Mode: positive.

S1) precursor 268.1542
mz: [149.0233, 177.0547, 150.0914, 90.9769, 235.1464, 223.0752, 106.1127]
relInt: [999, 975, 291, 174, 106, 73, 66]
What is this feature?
Best ion formula, uncertain: C14H22NO4+. It comes off at 8.9 min.

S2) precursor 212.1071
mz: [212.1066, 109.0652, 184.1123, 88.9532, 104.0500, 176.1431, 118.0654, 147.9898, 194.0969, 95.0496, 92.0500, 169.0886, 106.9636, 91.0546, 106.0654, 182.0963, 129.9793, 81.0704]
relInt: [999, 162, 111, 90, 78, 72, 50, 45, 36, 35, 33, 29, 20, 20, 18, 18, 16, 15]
assignment: ["precursor", "C7H9O+", "C13H14N+ loss of CO", null, "C7H6N+", null, "C8H8N+ loss of C6H6O", null, "C14H12N+ loss of H2O", "C6H7O+", "C6H6N+", "C12H11N+•", null, "C7H7+", "C7H8N+", "C13H12N+ loss of CH2O", null, "C6H9+"]
Best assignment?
Ion C14H14NO+, likely [M+H]+ of C14H13NO; structure open. It comes off at 8.9 min.

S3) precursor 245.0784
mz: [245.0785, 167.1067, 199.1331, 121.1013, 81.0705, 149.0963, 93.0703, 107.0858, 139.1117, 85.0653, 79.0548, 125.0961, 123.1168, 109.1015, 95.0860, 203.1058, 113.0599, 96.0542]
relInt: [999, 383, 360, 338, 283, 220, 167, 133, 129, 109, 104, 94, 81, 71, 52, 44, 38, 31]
assignment: ["precursor", null, null, "C9H13+", "C6H9+", "C10H13O+ loss of C2HNaO3", "C7H9+", "C8H11+", null, "C5H9O+", "C6H7+", "C8H13O+", null, "C8H13+", "C7H11+", null, "C6H9O2+", null]
What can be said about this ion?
Best ion formula, uncertain: C12H14NaO4+. A better scan would help confirm this. It comes off at 9.0 min.
Candidates for C12H14O4 [M+Na]+, with the chance of each: dimecrotic acid, COc1ccc(C(C)=CC(=O)O)c(OC)c1: 0.15 | other: 0.85

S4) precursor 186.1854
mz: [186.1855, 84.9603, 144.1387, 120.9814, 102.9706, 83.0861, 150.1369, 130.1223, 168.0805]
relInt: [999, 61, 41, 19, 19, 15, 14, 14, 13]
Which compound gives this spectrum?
Ion C11H24NO+, likely [M+H]+ of C11H23NO; structure open. It comes off at 9.0 min.

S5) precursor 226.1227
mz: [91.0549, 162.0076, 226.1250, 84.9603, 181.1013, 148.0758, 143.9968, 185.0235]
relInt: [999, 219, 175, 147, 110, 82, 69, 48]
assignment: ["C7H7+", null, "precursor", null, "C14H13+ loss of CH3NO", "C9H10NO+ loss of C6H6", null, null]
Which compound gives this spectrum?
Best ion formula, uncertain: C15H16NO+. It comes off at 9.0 min.

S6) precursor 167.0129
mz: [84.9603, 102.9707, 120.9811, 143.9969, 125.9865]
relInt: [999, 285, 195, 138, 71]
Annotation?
Reads as inorganic or metal-containing ion. It comes off at 9.1 min.

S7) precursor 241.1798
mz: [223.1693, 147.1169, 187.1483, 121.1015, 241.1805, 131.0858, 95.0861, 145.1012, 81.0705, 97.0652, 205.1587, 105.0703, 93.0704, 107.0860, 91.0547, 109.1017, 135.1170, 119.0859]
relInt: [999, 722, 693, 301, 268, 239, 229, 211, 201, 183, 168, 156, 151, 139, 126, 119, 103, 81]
assignment: ["C14H23O2+ loss of H2O", "C11H15+ loss of C3H10O3", "C14H19+ loss of 3 H2O", "C9H13+", "precursor", "C10H11+", "C7H11+", "C11H13+ loss of C3H12O3", "C6H9+", "C6H9O+", "C14H21O+ loss of 2 H2O", "C8H9+", "C7H9+", "C8H11+", "C7H7+", "C8H13+", "C10H15+", "C9H11+"]
What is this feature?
A weak lead: FA 14:2;O, C14H24O3, [M+H]+. It comes off at 9.1 min.

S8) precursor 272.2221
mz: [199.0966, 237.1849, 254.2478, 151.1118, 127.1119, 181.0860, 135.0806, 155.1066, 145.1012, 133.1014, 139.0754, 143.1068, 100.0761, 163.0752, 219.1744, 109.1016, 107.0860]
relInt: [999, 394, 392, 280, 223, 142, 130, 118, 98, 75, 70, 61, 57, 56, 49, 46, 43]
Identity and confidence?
Best ion formula, uncertain: C15H30NO3+. Much of the strong signal is not assigned to this ion. It comes off at 9.1 min.

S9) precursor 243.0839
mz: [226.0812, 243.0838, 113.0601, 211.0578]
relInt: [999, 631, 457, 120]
assignment: ["C15H14S+•", "precursor", null, "C14H11S+ loss of CH4O"]
What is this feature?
Ion C15H15OS+, likely [M+H]+ of C15H14OS; structure open. It comes off at 9.1 min.
Candidates for C15H14OS [M+H]+, with the chance of each: 9,9-dimethylthioxanthene 10-oxide, CC1(C)c2ccccc2S(=O)c2ccccc21: 0.10 | 2,7-dimethyl-9H-thioxanthene 10-oxide, Cc1ccc2c(c1)Cc1cc(C)ccc1S2=O: 0.07 | 2-ethyl-8-methyldibenzothiophene 5-oxide, CCc1ccc2c(c1)-c1cc(C)ccc1S2=O: 0.04 | 1,2-dimethyl-9H-thioxanthene 10-oxide, Cc1ccc2c(c1C)Cc1ccccc1S2=O: 0.04 | other: 0.75

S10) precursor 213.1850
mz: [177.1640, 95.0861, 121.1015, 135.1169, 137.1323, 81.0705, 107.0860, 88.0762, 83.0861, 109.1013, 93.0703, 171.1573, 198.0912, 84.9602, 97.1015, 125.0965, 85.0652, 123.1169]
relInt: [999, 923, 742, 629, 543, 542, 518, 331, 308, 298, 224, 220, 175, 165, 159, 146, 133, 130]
assignment: ["C13H21+ loss of 2 H2O", "C7H11+", null, "C10H15+ loss of C3H10O2", "C10H17+ loss of C3H8O2", "C6H9+", "C8H11+", null, "C6H11+", "C8H13+", "C7H9+", null, null, null, "C7H13+", "C8H13O+ loss of C5H12O", "C5H9O+", "C9H15+ loss of C4H10O2"]
Identity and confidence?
Ion C13H25O2+, likely [M+H]+ of C13H24O2; structure open. It comes off at 9.2 min.

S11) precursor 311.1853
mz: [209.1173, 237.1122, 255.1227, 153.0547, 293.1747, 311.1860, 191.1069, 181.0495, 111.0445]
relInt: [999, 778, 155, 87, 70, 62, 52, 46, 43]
assignment: ["C12H17O3+", "C13H17O4+ loss of C4H10O", "C13H19O5+ loss of C4H8", "C8H9O3+", "C17H25O4+ loss of H2O", "precursor", "C12H15O2+", "C9H9O4+", "C6H7O2+"]
Annotation?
Ion C17H27O5+, likely [M+H]+ of C17H26O5; structure open. It comes off at 9.2 min.

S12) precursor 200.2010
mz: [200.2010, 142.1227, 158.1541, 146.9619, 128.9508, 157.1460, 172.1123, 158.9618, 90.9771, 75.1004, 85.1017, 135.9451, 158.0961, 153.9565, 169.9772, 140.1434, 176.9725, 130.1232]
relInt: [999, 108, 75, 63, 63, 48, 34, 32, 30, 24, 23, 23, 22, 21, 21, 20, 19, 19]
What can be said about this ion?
Ion C12H26NO+, likely [M+H]+ of C12H25NO; structure open. It comes off at 9.2 min.

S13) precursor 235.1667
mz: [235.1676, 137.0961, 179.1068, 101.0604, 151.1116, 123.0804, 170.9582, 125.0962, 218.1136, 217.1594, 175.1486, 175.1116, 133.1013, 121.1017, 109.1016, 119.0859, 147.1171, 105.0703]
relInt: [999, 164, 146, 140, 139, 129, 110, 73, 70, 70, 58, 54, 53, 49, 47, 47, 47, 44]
assignment: ["precursor", "C9H13O+ loss of C4H11NaO", null, "C5H9O2+", "C10H15O+ loss of C3H9NaO", "C8H11O+", null, "C8H13O+", null, null, "C13H19+ loss of H5NaO2", null, "C10H13+", "C9H13+", "C8H13+", "C9H11+", "C11H15+ loss of C2H9NaO2", "C8H9+"]
What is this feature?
Ion C13H24NaO2+, likely [M+Na]+ of C13H24O2; structure open. Another ion of the same compound would help confirm this. It comes off at 9.3 min.

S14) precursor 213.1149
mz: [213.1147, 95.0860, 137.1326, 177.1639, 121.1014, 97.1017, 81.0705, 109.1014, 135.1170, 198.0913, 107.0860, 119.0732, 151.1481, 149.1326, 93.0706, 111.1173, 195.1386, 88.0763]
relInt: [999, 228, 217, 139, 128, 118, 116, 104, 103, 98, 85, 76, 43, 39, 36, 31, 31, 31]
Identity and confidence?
Fragments with one fitting formula: 149.1326 C11H17+, 137.1326 C10H17+, 135.1170 C10H15+, 121.1014 C9H13+, 111.1173 C8H15+, 109.1014 C8H13+, 107.0860 C8H11+, 97.1017 C7H13+, 95.0860 C7H11+, 93.0706 C7H9+, 81.0705 C6H9+. No formula scored well. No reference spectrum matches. It comes off at 9.3 min.

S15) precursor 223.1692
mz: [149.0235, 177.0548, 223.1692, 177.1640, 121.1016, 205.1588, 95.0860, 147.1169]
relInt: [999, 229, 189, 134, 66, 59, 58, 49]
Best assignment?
Composition C14H23O2+; not identified further. Much of the strong signal is not assigned to this ion. It comes off at 9.3 min.

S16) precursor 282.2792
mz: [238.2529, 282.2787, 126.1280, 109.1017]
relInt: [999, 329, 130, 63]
assignment: ["C16H32N+ loss of C2H4O", "precursor", "C8H16N+", "C8H13+"]
Annotation?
Ion C18H36NO+, likely [M+H]+ of C18H35NO; structure open. It comes off at 9.3 min.

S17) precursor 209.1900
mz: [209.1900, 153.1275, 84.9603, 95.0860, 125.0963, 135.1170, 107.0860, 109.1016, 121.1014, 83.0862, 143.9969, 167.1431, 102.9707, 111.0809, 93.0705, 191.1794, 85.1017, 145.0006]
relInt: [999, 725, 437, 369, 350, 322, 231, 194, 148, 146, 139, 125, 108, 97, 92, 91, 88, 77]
assignment: ["precursor", "C10H17O+ loss of C4H8", null, "C7H11+", "C8H13O+ loss of C6H12", "C10H15+ loss of C4H10O", "C8H11+", "C8H13+", "C9H13+ loss of C5H12O", "C6H11+", null, "C11H19O+ loss of C3H6", null, "C7H11O+ loss of C7H14", "C7H9+", "C14H23+ loss of H2O", "C6H13+", null]
Best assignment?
Composition C14H25O+; not identified further. It comes off at 9.4 min.
Candidates for C14H26O2 [M+H-H2O]+, with the chance of each: 2,4,7,9-Tetramethyl-5-decyne-4,7-diol, CC(C)CC(C)(O)C#CC(C)(O)CC(C)C: 0.30 | other: 0.70

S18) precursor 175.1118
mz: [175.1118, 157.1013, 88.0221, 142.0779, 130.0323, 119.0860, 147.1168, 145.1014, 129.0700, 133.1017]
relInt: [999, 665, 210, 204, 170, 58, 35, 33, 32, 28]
assignment: ["precursor", "C12H13+ loss of H2O", null, "C11H10+•", null, "C9H11+ loss of C3H4O", "C11H15+ loss of CO", "C11H13+ loss of CH2O", "C10H9+ loss of C2H6O", "C10H13+ loss of C2H2O"]
What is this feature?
Ion C12H15O+, likely [M+H]+ of C12H14O; structure open. It comes off at 9.4 min.

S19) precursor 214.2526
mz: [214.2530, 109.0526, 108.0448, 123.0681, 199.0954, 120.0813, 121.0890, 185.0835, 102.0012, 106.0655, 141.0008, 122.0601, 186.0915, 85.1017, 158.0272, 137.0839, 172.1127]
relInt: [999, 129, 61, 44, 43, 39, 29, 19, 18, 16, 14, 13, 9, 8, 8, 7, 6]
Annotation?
Best ion formula, uncertain: C14H32N+. It comes off at 9.4 min.

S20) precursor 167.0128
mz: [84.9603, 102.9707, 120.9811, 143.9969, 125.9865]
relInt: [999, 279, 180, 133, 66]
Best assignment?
Reads as inorganic or metal-containing ion. It comes off at 9.4 min.

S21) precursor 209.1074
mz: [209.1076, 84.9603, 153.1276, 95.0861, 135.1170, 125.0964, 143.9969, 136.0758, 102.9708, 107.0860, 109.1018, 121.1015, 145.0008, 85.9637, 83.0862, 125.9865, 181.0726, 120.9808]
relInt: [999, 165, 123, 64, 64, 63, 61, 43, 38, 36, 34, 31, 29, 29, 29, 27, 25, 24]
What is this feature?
Fragments with one fitting formula: 135.1170 C10H15+, 107.0860 C8H11+, 83.0862 C6H11+. No formula scored well. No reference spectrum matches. It comes off at 9.5 min.

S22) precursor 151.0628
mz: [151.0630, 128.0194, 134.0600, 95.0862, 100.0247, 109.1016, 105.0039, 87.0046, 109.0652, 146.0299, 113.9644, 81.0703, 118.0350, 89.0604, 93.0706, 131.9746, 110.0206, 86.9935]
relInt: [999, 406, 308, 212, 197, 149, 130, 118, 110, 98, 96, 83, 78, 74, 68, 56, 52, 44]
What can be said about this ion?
Fragments with one fitting formula: 109.0652 C7H9O+, 93.0706 C7H9+, 89.0604 C4H9O2+, 81.0703 C6H9+. No formula scored well. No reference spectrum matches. It comes off at 9.5 min.

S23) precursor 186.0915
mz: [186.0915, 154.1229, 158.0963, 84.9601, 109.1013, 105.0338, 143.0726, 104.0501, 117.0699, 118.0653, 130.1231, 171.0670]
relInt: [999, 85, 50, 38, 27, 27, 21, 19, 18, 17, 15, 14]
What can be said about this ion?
Best ion formula, uncertain: C12H12NO+. It comes off at 9.5 min.

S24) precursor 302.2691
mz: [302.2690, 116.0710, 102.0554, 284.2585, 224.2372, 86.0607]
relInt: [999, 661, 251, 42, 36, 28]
assignment: ["precursor", "C5H10NO2+", "C4H8NO2+", "C17H34NO2+ loss of H2O", "C15H30N+ loss of C2H6O3", "C4H8NO+"]
Identity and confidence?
[M+H]+ of C17H35NO3; probably CCCCCCCCCCCCCNC(C(=O)O)C(C)O or a near isomer. It comes off at 9.5 min.
Candidates for C17H35NO3 [M+H]+, with the chance of each: CCCCCCCCCCCCCNC(C(=O)O)C(C)O: 0.73 | other: 0.27

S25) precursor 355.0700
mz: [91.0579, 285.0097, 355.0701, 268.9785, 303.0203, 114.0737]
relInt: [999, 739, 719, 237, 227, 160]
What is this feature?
Reads as siloxane background ion. It comes off at 9.6 min.

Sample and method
Source given for the study: environmental samples
Mass spectrometer: Q Exactive
Preparation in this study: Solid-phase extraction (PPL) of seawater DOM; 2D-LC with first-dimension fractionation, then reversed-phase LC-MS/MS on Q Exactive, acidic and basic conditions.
Setting: surface seawater, pier
Method: acidic mobile phase
Material: seawater dissolved organic matter
Data set: 2D-DOM I
Repository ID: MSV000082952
